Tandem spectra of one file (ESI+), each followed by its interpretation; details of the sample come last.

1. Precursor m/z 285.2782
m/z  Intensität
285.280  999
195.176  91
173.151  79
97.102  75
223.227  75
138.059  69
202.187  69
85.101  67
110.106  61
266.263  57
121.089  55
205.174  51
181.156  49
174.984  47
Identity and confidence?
Tentative composition C18H37O2+. tR 118 s.

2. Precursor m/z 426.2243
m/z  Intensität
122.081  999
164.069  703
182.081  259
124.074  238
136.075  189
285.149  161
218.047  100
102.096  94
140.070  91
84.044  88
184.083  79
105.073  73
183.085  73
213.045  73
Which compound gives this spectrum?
By mass alone: 122.081 C4H12NO3+, 84.044 C4H6NO+. tR 143 s.

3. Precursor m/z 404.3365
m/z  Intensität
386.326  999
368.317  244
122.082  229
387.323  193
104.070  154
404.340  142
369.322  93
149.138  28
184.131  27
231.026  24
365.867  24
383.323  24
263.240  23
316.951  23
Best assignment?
Precursor loses H2O to 386.326. Ranked ion formulas (unconfirmed): C22H46NO5+, score 0.95. Top candidate: [M+H]+ of C22H45NO5. Under C22H46NO5+: assigned ions: 386.326 C22H44NO4+, 368.317 C22H42NO3+, 104.070 C4H10NO2+. tR 267 s.
